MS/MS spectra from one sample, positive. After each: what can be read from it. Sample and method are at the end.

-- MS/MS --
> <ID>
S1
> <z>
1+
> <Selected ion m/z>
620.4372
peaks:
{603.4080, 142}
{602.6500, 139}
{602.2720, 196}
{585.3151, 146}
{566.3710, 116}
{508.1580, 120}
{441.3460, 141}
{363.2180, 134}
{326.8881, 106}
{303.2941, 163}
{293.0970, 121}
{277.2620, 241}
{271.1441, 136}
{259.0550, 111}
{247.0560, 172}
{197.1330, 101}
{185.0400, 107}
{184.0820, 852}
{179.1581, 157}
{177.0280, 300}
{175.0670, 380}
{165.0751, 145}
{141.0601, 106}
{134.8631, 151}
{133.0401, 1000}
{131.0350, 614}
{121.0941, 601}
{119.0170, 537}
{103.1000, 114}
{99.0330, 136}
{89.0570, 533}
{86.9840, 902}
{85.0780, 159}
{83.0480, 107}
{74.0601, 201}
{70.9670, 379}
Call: Mass differences fit NH3 to 603.4080. No confident formula. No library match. Elutes at 15.0 min.

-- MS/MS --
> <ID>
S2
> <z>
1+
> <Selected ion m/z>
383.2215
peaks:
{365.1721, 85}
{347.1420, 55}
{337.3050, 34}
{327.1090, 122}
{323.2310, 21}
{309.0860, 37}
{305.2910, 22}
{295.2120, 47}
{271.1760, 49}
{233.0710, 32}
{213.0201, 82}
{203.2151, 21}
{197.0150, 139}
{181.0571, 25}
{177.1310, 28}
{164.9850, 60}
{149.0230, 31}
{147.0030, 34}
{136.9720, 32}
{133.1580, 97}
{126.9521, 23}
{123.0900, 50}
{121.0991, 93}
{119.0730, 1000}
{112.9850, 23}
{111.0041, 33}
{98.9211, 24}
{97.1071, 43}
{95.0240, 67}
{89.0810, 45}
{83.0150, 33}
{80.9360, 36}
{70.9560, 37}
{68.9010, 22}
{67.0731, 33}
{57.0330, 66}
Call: No confident formula. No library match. Elutes at 15.0 min.

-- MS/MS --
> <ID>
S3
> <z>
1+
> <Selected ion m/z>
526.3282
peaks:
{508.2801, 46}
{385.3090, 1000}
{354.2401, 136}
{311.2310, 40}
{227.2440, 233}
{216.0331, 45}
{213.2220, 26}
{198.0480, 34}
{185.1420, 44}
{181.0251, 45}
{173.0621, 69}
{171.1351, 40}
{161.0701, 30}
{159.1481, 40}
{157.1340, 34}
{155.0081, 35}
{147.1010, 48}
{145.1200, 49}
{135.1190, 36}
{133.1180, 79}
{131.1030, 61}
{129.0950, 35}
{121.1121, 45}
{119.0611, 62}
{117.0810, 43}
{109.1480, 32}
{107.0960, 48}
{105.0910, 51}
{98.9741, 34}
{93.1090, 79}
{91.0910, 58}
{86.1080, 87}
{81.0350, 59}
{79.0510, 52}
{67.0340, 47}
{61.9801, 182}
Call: Mass differences fit C2H8NO4P to 385.3090. No confident formula. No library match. Elutes at 15.0 min.

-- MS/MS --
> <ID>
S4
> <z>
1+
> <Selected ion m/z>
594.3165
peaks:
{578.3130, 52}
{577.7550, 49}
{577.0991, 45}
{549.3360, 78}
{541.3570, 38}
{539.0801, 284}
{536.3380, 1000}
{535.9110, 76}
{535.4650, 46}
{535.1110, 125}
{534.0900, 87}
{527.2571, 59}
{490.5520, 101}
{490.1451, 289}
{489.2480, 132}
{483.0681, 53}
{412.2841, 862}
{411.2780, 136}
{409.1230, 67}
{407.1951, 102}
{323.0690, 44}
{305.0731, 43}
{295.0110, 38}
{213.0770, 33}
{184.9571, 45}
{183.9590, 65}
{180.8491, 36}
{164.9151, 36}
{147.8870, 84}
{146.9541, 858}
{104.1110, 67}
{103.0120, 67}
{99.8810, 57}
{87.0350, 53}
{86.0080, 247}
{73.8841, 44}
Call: Composition C29H50NNaO8P+; not identified further. This scan alone may not settle the call. Elutes at 15.0 min.

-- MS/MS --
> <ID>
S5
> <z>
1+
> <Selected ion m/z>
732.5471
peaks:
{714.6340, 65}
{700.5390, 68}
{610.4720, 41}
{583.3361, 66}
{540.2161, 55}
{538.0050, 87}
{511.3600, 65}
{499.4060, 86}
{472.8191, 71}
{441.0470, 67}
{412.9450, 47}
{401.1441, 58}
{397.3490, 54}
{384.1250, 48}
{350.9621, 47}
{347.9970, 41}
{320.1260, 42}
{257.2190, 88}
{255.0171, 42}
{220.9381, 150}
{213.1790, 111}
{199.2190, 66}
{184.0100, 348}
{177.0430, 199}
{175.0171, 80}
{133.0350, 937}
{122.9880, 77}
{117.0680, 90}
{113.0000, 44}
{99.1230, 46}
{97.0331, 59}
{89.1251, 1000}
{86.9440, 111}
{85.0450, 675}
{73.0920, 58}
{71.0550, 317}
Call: Ion formula probably C36H78NO13+. This scan alone may not settle the call. Much of the strong signal is not assigned to this ion. Elutes at 14.9 min.

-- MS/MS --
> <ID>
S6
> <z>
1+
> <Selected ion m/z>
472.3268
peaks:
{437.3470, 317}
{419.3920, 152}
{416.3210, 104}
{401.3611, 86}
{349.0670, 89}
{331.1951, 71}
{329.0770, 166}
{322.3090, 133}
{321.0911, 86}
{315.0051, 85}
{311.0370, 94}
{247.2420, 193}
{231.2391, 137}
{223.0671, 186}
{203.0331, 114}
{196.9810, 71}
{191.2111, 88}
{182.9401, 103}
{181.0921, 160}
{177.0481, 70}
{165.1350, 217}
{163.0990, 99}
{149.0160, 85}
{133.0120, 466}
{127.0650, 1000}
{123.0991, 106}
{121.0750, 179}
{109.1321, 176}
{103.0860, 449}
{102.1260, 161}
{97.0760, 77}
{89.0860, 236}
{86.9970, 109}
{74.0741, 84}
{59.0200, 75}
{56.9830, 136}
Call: Composition C25H46NO7+; not identified further. This scan alone may not settle the call. Much of the strong signal is not assigned to this ion. Elutes at 15.0 min.

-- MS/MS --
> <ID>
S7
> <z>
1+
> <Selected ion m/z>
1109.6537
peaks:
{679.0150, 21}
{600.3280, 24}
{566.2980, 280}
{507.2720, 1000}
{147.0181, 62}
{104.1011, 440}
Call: Tentatively the lipid LPC 20:4 (C28H50NO7P, [2M+Na]+). Another ion of the same compound would help confirm this. Confidence 0.68. Elutes at 15.0 min.

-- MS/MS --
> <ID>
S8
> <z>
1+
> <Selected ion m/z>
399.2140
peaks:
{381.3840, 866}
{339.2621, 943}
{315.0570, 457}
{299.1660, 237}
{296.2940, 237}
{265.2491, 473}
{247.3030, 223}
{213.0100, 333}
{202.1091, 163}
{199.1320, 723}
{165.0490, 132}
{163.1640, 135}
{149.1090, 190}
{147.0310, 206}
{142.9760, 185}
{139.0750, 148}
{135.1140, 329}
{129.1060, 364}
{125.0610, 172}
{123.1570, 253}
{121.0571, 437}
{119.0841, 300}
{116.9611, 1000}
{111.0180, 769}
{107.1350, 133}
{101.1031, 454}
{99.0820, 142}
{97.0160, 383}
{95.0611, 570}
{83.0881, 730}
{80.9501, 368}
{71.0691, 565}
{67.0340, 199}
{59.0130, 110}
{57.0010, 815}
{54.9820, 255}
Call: No confident formula. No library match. Elutes at 15.0 min.

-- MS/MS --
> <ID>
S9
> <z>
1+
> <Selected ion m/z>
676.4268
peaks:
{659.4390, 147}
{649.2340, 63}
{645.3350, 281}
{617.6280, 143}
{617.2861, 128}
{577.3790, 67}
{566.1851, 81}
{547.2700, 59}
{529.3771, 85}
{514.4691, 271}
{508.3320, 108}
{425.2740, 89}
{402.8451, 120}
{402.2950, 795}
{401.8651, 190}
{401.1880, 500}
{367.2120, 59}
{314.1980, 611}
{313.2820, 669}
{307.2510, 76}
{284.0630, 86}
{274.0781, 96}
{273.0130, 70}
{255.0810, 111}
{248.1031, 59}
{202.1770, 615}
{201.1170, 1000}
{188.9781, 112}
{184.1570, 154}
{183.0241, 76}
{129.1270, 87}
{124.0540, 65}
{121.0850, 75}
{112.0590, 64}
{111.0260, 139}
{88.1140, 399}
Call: No confident formula. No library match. Elutes at 15.0 min.

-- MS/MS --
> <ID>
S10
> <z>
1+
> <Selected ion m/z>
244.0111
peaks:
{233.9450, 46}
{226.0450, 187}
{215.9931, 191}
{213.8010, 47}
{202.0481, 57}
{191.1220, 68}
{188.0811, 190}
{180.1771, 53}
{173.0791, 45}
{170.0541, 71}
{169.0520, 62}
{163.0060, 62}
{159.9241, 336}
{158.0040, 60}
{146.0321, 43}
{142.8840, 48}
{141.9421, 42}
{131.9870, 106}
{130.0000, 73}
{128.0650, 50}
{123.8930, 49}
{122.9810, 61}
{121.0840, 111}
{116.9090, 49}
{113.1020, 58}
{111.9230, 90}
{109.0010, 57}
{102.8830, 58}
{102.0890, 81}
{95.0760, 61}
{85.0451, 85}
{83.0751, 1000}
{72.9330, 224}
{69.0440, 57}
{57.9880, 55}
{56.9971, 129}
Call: No confident formula. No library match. Elutes at 15.0 min.

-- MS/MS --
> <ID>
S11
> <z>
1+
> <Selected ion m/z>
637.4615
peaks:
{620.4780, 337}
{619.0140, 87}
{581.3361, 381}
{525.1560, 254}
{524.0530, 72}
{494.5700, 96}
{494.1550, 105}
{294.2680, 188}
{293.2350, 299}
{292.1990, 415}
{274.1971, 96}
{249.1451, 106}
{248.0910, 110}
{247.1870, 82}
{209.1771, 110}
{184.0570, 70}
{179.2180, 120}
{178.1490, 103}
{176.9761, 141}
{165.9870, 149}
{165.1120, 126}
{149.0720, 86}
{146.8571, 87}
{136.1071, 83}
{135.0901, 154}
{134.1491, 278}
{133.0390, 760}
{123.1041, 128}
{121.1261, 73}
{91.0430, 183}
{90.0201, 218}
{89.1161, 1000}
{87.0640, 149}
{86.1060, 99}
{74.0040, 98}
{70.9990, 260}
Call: No confident formula. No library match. Elutes at 14.9 min.

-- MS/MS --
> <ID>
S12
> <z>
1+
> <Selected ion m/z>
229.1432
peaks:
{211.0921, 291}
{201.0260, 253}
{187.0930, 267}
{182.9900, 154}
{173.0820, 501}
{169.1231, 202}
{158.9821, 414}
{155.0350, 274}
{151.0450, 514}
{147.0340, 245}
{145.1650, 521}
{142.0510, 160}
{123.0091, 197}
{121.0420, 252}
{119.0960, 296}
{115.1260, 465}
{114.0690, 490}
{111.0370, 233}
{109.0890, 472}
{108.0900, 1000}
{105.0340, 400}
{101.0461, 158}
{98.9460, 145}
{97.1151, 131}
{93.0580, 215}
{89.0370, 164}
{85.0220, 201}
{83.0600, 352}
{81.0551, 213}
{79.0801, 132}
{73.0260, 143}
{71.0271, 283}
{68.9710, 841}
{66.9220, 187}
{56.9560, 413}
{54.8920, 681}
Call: No confident formula. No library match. Elutes at 15.0 min.

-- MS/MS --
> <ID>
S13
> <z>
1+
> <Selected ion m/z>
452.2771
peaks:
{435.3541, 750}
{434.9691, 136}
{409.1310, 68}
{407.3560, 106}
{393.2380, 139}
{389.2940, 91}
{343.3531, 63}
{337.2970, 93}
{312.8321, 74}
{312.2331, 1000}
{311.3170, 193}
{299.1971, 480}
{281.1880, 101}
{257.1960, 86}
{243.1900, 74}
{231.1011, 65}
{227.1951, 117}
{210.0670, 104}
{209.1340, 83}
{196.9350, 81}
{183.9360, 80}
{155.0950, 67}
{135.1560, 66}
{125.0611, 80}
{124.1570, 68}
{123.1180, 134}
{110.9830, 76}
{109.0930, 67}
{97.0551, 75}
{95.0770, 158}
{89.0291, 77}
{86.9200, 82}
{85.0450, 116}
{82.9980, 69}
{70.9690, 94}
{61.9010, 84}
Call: Composition C21H43NO7P+; not identified further. This scan alone may not settle the call. Much of the strong signal is not assigned to this ion. Elutes at 14.9 min.

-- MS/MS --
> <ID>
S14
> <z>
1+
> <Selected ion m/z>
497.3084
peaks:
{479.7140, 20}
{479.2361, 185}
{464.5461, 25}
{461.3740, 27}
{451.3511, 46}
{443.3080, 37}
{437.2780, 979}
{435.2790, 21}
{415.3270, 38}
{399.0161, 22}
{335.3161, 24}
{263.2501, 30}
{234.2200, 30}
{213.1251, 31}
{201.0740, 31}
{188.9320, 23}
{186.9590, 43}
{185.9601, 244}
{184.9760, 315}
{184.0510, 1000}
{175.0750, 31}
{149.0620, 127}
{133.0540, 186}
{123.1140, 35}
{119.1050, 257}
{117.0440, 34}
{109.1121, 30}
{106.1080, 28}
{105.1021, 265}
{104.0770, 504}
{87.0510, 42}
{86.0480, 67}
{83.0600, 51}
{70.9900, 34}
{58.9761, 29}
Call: No confident formula. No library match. Elutes at 14.9 min.

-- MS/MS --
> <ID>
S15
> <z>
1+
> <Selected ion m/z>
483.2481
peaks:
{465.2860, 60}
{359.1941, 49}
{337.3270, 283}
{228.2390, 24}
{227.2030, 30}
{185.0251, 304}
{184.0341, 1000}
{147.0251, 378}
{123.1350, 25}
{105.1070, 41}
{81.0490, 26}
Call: Ion formula probably C23H41NaO7P+. Another ion of the same compound would help confirm this. Elutes at 15.0 min.

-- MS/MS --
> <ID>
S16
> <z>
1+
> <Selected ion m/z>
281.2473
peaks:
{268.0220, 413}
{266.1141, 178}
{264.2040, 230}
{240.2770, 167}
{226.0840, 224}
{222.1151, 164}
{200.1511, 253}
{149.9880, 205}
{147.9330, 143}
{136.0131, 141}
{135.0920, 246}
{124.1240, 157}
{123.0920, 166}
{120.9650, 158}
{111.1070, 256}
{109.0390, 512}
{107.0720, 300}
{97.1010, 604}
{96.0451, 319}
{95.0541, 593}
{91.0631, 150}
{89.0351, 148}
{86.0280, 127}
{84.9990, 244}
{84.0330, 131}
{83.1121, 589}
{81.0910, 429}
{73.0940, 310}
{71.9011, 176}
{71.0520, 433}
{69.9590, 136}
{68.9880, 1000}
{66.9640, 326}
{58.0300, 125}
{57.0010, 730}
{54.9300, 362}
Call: Ion formula probably C18H33O2+. Much of the strong signal is not assigned to this ion. Elutes at 14.9 min.

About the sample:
Organism: Homo sapiens
Acquired on: Orbitrap Eclipse
Material: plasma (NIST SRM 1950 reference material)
Method: MS/MS in quadrupole linear ion trap
Dataset: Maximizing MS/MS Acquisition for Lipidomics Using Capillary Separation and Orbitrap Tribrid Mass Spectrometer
Tags: lipidomics, nanoLC, tribrid instrument
Accession: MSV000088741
